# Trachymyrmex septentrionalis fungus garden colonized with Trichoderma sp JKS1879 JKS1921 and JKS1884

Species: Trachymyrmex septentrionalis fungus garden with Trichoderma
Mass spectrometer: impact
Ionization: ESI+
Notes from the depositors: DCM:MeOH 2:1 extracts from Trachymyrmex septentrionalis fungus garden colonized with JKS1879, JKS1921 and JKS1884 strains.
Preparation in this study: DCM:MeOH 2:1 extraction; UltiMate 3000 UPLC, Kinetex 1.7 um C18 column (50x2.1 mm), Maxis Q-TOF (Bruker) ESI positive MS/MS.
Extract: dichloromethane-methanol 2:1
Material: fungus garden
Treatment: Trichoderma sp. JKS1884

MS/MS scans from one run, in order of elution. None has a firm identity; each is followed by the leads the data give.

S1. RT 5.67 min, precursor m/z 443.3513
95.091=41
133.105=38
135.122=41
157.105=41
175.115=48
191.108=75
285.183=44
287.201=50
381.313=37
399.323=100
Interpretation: Formula: undetermined. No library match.

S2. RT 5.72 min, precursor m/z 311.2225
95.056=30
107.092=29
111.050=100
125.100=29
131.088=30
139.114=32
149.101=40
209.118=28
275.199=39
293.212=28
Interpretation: Ion formula probably C18H31O4+. A better scan would help confirm this. Some main peaks are unassigned, so the spectrum may be mixed.

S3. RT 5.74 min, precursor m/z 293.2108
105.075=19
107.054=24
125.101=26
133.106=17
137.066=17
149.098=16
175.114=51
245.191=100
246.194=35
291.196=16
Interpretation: Ion formula C18H29O3+; adduct and structure open. Some main peaks are unassigned, so the spectrum may be mixed.

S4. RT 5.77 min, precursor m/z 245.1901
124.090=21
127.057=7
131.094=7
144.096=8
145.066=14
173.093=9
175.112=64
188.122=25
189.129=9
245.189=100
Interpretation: Ion C17H25O+, likely [M+H]+ of C17H24O; structure open.
Possible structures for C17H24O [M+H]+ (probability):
CC(=O)c1cc2c(cc1C)C(C)(C)CCC2(C)C 0.12
CCc1cc2c(cc1C=O)C(C)(C)CCC2(C)C 0.08
Phantolide, CC(=O)c1cc2c(cc1C)C(C)(C)C(C)C2(C)C 0.05
other 0.75
Annotated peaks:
145.066 C10H9O+
175.112 C12H15O+ (C5H10 lost)
188.122 C13H16O+•
189.129 C13H17O+ (C4H8 lost)
245.189 C17H25O+ (precursor)

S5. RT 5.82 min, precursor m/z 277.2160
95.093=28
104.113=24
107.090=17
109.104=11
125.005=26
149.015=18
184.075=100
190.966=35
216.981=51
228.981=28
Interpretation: Formula: undetermined. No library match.

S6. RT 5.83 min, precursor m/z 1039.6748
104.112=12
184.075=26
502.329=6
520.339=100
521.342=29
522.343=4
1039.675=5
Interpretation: Ion formula probably C52H101N2O14P2+. A better scan would help confirm this. Some main peaks are unassigned, so the spectrum may be mixed.

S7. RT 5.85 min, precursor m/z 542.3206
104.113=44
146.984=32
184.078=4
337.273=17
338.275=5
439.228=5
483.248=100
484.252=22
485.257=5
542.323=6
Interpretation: Ion formula probably C26H50NNaO7P+. Likely class: Glycerophospholipids.
Annotated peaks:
146.984 C4H4O4P+
184.078 C12H10NO+
337.273 C19H38NaO3+
483.248 C23H41NaO7P+ (C3H9N lost)
542.323 C26H50NNaO7P+ (precursor)

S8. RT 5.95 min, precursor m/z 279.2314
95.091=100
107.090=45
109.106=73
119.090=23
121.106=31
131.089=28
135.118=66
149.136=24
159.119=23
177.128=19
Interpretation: Ion formula probably C18H31O2+. A better scan would help confirm this. Some main peaks are unassigned, so the spectrum may be mixed.
